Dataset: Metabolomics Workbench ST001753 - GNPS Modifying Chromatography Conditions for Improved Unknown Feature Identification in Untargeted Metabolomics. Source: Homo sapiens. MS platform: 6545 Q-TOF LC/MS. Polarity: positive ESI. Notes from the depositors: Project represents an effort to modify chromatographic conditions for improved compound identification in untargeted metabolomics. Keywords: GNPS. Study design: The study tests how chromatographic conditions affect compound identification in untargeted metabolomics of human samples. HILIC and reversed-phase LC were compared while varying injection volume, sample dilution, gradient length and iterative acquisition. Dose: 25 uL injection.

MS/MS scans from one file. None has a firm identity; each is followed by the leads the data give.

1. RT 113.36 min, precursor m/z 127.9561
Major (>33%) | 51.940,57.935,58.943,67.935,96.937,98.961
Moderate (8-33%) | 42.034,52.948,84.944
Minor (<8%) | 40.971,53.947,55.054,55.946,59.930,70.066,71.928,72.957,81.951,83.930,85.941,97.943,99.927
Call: Likely inorganic or metal-containing ion.

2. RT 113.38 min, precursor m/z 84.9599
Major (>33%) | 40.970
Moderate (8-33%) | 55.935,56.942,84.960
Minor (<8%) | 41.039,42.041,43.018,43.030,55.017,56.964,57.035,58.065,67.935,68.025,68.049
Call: Likely inorganic or metal-containing ion.

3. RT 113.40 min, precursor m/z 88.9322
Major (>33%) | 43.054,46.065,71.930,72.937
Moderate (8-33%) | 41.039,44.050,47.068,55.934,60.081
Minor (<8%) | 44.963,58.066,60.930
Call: Likely iron adduct ion: FeHO2+.

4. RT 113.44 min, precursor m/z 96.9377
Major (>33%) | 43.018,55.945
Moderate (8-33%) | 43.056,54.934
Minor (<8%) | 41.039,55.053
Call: Likely inorganic or metal-containing ion.

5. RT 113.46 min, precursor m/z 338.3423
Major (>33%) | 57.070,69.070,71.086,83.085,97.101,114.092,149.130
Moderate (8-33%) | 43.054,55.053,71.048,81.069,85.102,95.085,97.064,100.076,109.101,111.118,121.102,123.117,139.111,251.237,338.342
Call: Ranked ion formulas (unconfirmed): C22H44NO+ (score 0.89, explains 79%). If right, neutral C22H43NO, [M+H]+. If C22H44NO+: fragments: 251.237 C17H31O+, 139.111 C9H15O+, 123.117 C9H15+, 121.102 C9H13+, 114.092 C6H12NO+, 109.101 C8H13+, 100.076 C5H10NO+, 97.101 C7H13+, 97.064 C6H9O+, 95.085 C7H11+, 85.102 C6H13+, 83.085 C6H11+, 81.069 C6H9+, 71.086 C5H11+, 71.048 C4H7O+, 69.070 C5H9+, 57.070 C4H9+, 55.053 C4H7+, 43.054 C3H7+. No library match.

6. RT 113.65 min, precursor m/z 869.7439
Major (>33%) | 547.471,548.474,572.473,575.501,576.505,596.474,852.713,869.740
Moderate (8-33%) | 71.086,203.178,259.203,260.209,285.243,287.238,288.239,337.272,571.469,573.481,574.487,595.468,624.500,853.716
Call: Precursor loses NH3 to 852.713. Low-mass fragments fit 71.086 C5H11+. No confident formula. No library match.

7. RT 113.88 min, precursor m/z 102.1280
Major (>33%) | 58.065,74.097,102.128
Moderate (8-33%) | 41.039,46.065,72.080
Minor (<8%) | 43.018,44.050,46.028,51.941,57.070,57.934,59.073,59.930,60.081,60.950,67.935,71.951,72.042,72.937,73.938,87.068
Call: Likely Triethylamine, CCN(CC)CC (C6H15N, [M+H]+). Class: Organonitrogen compounds.
Ranked candidates for C6H15N [M+H]+: Triethylamine, CCN(CC)CC: 80% | other: 20%
Peaks: 41.039 C3H5+ | 44.050 C2H6N+ | 46.065 C2H8N+ | 58.065 C3H8N+ | 72.080 C4H10N+ | 74.097 C4H12N+ | 102.128 C6H16N+ (precursor)

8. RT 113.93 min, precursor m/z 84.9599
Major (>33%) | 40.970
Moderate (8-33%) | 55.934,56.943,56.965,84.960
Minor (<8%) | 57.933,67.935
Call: Likely inorganic or metal-containing ion.
